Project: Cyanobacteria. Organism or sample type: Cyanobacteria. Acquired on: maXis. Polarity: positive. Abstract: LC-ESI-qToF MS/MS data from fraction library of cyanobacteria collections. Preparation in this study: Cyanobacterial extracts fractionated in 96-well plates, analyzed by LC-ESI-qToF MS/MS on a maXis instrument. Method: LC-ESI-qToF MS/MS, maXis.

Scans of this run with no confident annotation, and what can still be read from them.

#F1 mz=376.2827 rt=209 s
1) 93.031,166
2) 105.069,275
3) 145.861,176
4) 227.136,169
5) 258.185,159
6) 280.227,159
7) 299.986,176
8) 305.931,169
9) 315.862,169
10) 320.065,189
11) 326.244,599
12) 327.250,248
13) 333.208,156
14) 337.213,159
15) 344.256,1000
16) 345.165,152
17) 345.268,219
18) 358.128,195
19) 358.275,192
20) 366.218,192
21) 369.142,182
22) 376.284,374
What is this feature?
Ion formula probably C23H38NO3+.

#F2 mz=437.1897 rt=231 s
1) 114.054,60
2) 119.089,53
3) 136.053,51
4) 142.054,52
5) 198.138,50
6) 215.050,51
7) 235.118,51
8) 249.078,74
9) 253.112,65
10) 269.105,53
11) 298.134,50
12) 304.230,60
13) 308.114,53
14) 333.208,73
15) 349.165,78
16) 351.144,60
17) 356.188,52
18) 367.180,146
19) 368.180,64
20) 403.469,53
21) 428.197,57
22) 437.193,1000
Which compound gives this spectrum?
Ion formula probably C24H30NaO6+. This ion alone may not settle the call.

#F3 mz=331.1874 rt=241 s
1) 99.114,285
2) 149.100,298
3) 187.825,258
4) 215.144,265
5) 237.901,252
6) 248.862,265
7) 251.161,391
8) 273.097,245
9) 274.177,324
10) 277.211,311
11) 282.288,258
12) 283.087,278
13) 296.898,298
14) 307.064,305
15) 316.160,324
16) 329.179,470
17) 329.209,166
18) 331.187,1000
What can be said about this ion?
Ion formula probably C20H27O4+. This scan alone may not settle the call. Some main peaks are unassigned, so the spectrum may be mixed.

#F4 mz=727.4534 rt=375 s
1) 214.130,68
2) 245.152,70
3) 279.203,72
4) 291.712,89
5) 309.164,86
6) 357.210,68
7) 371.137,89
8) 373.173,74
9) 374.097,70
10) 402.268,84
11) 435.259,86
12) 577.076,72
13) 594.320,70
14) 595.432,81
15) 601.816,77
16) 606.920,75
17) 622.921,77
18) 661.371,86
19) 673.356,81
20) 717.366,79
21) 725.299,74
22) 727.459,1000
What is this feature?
Ion formula probably C38H62N4NaO8+. What was isolated is the M+2 isotope of that ion.

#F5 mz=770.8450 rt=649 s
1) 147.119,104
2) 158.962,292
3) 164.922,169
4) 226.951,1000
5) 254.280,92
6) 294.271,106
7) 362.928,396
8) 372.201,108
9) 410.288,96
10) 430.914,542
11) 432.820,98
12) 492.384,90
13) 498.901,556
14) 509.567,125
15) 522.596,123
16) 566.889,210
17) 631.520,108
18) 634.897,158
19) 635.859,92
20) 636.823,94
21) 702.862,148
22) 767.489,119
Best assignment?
Reads as salt cluster ion (C11H7O18F6Na10+). This scan alone may not settle the call.

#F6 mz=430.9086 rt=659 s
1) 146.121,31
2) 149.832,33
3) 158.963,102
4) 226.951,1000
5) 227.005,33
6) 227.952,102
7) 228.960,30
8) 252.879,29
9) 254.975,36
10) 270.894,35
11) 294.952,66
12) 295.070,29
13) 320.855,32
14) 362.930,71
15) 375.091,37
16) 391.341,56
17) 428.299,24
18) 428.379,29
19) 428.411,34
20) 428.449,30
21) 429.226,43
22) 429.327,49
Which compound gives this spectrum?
Likely inorganic or metal-containing ion.

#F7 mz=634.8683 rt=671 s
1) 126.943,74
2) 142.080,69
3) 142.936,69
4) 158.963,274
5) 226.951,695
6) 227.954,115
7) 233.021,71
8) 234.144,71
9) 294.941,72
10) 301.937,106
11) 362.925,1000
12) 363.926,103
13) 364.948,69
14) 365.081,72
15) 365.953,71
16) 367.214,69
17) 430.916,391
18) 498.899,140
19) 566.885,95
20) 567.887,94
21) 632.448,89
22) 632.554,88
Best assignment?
Likely inorganic or metal-containing ion. This scan alone may not settle the call.

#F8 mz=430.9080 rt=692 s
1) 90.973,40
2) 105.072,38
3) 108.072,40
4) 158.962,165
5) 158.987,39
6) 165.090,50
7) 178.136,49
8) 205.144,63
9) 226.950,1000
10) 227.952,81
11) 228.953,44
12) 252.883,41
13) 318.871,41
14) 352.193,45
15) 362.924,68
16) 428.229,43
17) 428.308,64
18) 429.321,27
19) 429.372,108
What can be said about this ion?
Likely inorganic or metal-containing ion.
